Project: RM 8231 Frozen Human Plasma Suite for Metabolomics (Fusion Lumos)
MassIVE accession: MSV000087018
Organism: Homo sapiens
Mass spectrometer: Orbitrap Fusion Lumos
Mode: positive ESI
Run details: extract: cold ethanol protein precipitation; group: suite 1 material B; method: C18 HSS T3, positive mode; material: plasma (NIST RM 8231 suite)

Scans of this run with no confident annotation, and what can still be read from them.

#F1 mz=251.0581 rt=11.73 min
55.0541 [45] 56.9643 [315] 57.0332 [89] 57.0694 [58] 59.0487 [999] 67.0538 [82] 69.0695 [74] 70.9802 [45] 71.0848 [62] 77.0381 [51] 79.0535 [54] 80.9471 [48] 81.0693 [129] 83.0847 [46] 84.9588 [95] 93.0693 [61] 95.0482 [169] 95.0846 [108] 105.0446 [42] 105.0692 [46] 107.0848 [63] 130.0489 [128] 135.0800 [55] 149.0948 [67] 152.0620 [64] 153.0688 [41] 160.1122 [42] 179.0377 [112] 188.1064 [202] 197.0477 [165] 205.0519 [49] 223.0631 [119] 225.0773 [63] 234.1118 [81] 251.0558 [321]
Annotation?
Mass differences fit CO to 223.0631. Fragments with one fitting formula: 135.0800 C9H11O+, 107.0848 C8H11+, 95.0846 C7H11+, 95.0482 C6H7O+, 93.0693 C7H9+, 81.0693 C6H9+, 79.0535 C6H7+, 77.0381 C6H5+, 71.0848 C5H11+, 69.0695 C5H9+, 67.0538 C5H7+, 59.0487 C3H7O+, 57.0694 C4H9+, 57.0332 C3H5O+.

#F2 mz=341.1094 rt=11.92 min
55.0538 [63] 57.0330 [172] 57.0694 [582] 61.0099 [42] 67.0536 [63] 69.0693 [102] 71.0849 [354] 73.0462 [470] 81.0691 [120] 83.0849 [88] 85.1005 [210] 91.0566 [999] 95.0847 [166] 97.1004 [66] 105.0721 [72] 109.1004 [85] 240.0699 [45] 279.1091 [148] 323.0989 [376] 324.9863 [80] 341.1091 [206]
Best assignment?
Ion C16H18N2NaO5+, likely [M+Na]+ of C16H18N2O5; structure open. This ion alone may not settle the call.
Peak formulas, by exact mass: 341.1091: C16H18N2NaO5+ (precursor); 323.0989: C16H16N2NaO4+ (loss of H2O); 279.1091: C15H16N2NaO2+ (loss of CH2O3); 109.1004: C8H13+; 97.1004: C7H13+; 95.0847: C7H11+; 85.1005: C6H13+; 83.0849: C6H11+; 81.0691: C6H9+; 71.0849: C5H11+; 69.0693: C5H9+; 67.0536: C5H7+; 57.0694: C4H9+; 57.0330: C3H5O+; 55.0538: C4H7+

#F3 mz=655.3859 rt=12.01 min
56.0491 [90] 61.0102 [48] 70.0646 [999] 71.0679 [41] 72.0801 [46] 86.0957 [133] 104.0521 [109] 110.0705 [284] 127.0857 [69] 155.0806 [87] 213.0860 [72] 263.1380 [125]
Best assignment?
Fragments with one fitting formula: 155.0806 C7H11N2O2+, 127.0857 C6H11N2O+, 110.0705 C5H8N3+, 86.0957 C5H12N+, 70.0646 C4H8N+, 56.0491 C3H6N+. Often a marker: 110.0705 (histidine immonium), 70.0646 (proline immonium); isomers are possible.

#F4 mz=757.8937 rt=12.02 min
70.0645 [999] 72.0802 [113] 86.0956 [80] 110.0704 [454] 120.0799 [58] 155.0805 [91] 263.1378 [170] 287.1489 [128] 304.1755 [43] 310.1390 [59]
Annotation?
Fragments with one fitting formula: 155.0805 C7H11N2O2+, 120.0799 C8H10N+, 110.0704 C5H8N3+, 86.0956 C5H12N+, 72.0802 C4H10N+, 70.0645 C4H8N+. Often a marker: 110.0704 (histidine immonium), 70.0645 (proline immonium); isomers are possible.

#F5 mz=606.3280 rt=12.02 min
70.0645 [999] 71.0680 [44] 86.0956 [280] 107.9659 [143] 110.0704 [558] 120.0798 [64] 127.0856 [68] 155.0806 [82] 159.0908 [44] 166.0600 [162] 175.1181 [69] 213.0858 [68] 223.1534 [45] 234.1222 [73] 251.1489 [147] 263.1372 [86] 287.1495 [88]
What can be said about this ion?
Fragments with one fitting formula: 155.0806 C7H11N2O2+, 127.0856 C6H11N2O+, 120.0798 C8H10N+, 110.0704 C5H8N3+, 86.0956 C5H12N+, 70.0645 C4H8N+. Often a marker: 110.0704 (histidine immonium), 86.0956 (leucine or isoleucine immonium), 70.0645 (proline immonium); isomers are possible.

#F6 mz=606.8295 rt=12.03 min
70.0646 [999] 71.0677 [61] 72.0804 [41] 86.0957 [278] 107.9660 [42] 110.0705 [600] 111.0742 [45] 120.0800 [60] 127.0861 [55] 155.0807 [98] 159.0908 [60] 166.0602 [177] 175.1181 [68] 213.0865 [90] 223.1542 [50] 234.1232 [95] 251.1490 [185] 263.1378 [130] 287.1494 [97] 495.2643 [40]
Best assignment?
Fragments with one fitting formula: 159.0908 C10H11N2+, 155.0807 C7H11N2O2+, 127.0861 C6H11N2O+, 120.0800 C8H10N+, 110.0705 C5H8N3+, 86.0957 C5H12N+, 70.0646 C4H8N+. Often a marker: 110.0705 (histidine immonium), 86.0957 (leucine or isoleucine immonium), 70.0646 (proline immonium); isomers are possible.

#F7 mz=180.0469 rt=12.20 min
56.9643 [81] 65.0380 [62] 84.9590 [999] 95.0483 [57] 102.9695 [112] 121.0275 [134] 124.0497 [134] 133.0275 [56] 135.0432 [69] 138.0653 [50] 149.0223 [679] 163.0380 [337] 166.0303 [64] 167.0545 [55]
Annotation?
Composition C9H10NOS+; not identified further. A better scan would help confirm this. Some main peaks are unassigned, so the spectrum may be mixed.

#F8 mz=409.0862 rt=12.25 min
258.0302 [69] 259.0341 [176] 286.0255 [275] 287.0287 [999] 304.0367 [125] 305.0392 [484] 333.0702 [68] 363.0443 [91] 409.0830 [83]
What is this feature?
Composition C19H19ClNO7+; not identified further. Class: Benzene and substituted derivatives. The selected precursor is its M+1 isotope peak.

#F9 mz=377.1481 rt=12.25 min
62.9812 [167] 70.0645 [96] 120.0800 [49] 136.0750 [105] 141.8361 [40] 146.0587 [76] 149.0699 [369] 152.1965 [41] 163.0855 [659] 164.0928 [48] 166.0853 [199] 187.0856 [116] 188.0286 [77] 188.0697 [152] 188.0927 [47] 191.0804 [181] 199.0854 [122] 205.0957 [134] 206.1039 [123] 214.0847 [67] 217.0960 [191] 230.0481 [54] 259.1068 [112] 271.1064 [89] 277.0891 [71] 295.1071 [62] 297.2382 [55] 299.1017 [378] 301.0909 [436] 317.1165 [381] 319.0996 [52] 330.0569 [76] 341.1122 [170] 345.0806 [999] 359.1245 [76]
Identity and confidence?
Fragments with one fitting formula: 166.0853 C9H12NO2+, 136.0750 C8H10NO+, 70.0645 C4H8N+.

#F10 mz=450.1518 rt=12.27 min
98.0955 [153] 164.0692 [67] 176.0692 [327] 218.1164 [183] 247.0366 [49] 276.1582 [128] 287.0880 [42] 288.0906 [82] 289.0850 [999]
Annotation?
Fragments with one fitting formula: 98.0955 C6H12N+.

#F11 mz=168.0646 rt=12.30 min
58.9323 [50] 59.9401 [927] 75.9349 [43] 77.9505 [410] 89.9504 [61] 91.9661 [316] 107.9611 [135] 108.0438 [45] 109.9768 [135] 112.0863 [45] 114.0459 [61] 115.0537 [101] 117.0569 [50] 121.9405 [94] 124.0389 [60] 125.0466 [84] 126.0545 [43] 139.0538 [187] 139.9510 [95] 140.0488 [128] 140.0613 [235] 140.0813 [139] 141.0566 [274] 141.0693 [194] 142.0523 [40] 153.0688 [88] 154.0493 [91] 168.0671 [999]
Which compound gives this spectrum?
Fragments with one fitting formula: 124.0389 C6H6NO2+, 115.0537 C9H7+.

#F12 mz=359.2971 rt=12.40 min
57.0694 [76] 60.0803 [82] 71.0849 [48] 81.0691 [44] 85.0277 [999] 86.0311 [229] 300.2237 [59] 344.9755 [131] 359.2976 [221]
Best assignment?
Best ion formula, uncertain: C20H40NO4+. The selected precursor is its M+1 isotope peak.

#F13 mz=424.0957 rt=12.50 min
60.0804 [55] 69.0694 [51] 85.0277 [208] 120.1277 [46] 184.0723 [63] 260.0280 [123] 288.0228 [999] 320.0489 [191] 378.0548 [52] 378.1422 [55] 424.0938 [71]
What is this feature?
Best ion formula, uncertain: C20H21ClNO7+. The selected precursor is its M+2 isotope peak.

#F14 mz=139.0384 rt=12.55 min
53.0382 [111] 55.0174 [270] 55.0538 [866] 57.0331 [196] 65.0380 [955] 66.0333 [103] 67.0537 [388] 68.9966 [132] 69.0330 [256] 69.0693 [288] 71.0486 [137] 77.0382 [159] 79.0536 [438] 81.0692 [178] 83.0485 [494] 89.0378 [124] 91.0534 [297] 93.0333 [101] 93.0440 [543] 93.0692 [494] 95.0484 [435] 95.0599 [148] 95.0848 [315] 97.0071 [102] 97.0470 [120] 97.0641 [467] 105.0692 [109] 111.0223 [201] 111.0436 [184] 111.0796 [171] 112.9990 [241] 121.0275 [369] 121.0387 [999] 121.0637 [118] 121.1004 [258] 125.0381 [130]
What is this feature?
Composition C7H7O3+; not identified further.

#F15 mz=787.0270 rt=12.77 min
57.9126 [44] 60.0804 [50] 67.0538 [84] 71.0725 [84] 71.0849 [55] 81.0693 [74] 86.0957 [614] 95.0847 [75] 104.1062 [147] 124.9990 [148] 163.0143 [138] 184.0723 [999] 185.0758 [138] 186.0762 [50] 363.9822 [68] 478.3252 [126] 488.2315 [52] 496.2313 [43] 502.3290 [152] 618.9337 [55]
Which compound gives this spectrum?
Fragments with one fitting formula: 104.1062 C5H14NO+, 95.0847 C7H11+, 86.0957 C5H12N+, 81.0693 C6H9+, 71.0849 C5H11+, 67.0538 C5H7+, 60.0804 C3H10N+.
